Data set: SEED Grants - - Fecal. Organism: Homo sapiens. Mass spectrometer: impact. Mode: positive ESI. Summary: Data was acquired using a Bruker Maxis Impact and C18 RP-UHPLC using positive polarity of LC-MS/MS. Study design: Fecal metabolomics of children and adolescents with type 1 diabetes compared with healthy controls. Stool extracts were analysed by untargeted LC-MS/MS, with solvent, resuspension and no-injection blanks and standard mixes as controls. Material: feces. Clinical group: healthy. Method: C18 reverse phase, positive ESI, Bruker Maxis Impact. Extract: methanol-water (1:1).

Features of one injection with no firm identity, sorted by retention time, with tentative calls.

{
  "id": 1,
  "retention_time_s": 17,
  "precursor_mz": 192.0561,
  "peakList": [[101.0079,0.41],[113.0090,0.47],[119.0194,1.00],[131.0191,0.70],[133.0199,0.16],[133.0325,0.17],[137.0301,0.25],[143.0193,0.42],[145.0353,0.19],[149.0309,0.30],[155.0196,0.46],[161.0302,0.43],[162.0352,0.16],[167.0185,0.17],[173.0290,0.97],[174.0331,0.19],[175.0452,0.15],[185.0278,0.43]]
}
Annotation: Unknown.

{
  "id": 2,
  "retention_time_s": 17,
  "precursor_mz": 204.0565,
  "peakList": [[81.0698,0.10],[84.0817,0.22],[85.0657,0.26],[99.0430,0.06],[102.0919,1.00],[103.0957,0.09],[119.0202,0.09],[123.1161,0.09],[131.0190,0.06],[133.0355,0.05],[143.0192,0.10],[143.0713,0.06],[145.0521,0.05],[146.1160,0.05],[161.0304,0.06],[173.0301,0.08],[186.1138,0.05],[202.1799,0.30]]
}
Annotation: By mass alone: 143.0713 C7H11O3+.

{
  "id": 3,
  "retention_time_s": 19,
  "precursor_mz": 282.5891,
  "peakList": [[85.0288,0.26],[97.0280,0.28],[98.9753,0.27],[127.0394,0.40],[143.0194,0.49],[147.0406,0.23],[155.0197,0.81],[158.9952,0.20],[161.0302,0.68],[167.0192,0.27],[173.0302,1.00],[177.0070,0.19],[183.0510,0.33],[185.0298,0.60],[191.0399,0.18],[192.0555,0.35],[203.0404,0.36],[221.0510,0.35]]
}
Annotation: Unassigned.

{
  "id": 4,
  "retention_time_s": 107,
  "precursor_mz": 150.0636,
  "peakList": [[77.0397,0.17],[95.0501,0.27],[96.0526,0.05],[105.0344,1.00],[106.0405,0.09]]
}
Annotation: No annotation.

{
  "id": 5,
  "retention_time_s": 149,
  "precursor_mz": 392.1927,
  "peakList": [[85.0299,0.05],[107.0472,0.08],[111.0438,0.04],[135.0810,0.13,"C9H11O+"],[145.0467,0.04],[153.0520,0.03],[163.0750,0.40,"C10H11O2+"],[164.0789,0.09],[167.0708,1.00,"C9H11O3+"],[168.0738,0.11],[185.0804,0.03],[193.0526,0.04],[195.1028,0.47,"C11H15O3+"],[196.1077,0.05],[213.1116,0.44],[214.1150,0.09],[234.0835,0.05]]
}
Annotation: C17H30NO9+; most likely C17H26O9 as [M+NH4]+. No structure assigned. Another ion of the same compound would help confirm this.

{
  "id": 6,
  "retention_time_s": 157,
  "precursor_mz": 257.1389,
  "peakList": [[81.0718,0.05],[91.0542,0.08,"C7H7+"],[95.0491,0.09,"C6H7O+"],[98.9774,0.05],[102.0917,0.06],[105.0345,0.08,"C7H5O+"],[105.0692,0.25],[111.0825,0.06],[115.0574,0.05],[122.0359,0.07],[131.0834,0.05],[133.0640,0.18],[135.0441,0.05,"C8H7O2+"],[137.0602,1.00,"C8H9O2+"],[163.0713,0.05],[165.0880,0.06],[191.1543,0.15],[225.0423,0.06]]
}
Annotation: Tentative composition C13H21O5+. The call may need more than this one scan.

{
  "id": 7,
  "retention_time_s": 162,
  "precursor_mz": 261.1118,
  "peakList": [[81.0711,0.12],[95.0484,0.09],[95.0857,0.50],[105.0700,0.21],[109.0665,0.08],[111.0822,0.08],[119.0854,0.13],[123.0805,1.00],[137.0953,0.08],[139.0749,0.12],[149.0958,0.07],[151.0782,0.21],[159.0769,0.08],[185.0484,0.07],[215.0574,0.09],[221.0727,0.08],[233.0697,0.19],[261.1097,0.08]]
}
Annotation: By mass alone: 119.0854 C9H11+, 105.0700 C8H9+, 95.0857 C7H11+, 81.0711 C6H9+.

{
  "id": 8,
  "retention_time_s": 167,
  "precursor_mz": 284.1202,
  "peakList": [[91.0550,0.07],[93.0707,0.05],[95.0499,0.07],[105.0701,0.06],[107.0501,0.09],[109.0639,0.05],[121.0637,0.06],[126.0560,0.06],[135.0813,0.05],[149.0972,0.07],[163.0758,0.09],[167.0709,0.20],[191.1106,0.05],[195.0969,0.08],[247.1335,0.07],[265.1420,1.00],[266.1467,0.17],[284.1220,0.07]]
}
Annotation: By mass alone: 105.0701 C8H9+, 93.0707 C7H9+, 91.0550 C7H7+.

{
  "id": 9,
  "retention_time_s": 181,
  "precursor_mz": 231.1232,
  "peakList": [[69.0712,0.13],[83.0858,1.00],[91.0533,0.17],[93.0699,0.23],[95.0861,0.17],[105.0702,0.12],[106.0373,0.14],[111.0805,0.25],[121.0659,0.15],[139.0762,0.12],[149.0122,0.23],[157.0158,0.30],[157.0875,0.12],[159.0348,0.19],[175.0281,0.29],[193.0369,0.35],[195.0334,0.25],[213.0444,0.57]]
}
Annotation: Tentative composition C11H19O5+.

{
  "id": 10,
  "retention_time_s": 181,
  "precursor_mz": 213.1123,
  "peakList": [[77.0389,0.07,"C6H5+"],[95.0504,0.17,"C6H7O+"],[95.0862,0.06,"C7H11+"],[97.0648,0.07,"C6H9O+"],[105.0342,1.00,"C7H5O+"],[106.0397,0.07],[107.0855,0.07,"C8H11+"],[119.0863,0.10,"C9H11+"],[123.0425,0.07],[133.1020,0.06,"C10H13+"],[137.0947,0.06],[139.0050,0.10],[149.0607,0.38,"C9H9O2+"],[151.1214,0.07],[167.0684,0.09],[175.0267,0.14],[193.0392,0.09],[195.0929,0.06]]
}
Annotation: Tentative composition C11H17O4+. Another ion of the same compound would help confirm this.

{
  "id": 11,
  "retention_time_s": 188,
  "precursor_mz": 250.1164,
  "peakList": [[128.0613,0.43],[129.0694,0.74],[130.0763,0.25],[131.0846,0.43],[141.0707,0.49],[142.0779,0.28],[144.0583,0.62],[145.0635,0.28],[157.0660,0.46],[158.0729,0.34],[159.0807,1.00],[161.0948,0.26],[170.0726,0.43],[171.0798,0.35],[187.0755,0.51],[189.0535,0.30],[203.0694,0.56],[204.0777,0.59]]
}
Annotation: Unassigned.

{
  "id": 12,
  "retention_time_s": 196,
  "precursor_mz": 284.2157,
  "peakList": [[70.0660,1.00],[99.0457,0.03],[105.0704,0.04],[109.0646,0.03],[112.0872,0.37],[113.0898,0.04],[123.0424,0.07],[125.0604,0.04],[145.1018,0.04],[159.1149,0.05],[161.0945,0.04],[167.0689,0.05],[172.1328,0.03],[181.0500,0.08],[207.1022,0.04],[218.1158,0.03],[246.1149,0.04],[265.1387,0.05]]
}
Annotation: Formula candidates: C15H30N3S+ (score 0.10, explains 45%). By mass alone: 112.0872 C5H10N3+, 70.0660 C4H8N+. Often a marker: 70.0660 (proline immonium); isomers are possible.

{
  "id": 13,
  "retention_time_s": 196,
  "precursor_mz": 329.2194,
  "peakList": [[95.0857,0.12,"C7H11+"],[105.0344,0.26,"C7H5O+"],[125.0603,0.12,"C7H9O2+"],[137.0601,0.31,"C8H9O2+"],[149.0597,1.00,"C9H9O2+"],[151.0781,0.21],[153.0929,0.09],[155.0361,0.12],[155.1083,0.39],[158.0924,0.12,"C6H12N3O2+"],[170.0575,0.27,"C6H8N3O3+"],[175.1189,0.23,"C6H15N4O2+"],[221.0979,0.10],[227.1070,0.16],[253.0871,0.14],[253.1227,0.11],[327.1817,0.13],[329.2198,0.25,"precursor"]]
}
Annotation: C15H29N4O4+; most likely C15H28N4O4 as [M+H]+. No structure assigned. Class: Carboxylic acids and derivatives. This scan alone may not settle the call.
Structure candidates for C15H28N4O4 [M+H]+, most likely first: CCCCCC(=O)CCC(=O)NC(CCCNC(=N)N)C(=O)O (in silico), p=0.10; CC(C)CCC(=O)CCC(=O)NC(CCCNC(=N)N)C(=O)O (in silico), p=0.03; something else, p=0.87

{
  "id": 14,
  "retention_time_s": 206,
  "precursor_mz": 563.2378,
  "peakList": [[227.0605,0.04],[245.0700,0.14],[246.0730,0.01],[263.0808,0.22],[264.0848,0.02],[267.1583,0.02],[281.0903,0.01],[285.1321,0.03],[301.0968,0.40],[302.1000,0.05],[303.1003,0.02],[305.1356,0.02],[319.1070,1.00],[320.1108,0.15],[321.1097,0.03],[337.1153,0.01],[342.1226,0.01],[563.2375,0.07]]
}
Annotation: Formula candidates: C29H36N2NaO8+ (score 0.21, explains 100%).

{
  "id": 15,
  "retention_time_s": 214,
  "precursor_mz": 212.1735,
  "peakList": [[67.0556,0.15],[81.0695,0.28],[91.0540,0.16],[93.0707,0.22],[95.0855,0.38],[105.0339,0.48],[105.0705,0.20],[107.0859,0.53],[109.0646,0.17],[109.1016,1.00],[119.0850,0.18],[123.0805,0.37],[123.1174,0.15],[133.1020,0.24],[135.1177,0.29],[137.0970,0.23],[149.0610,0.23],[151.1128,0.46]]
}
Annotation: By mass alone: 81.0695 C6H9+.
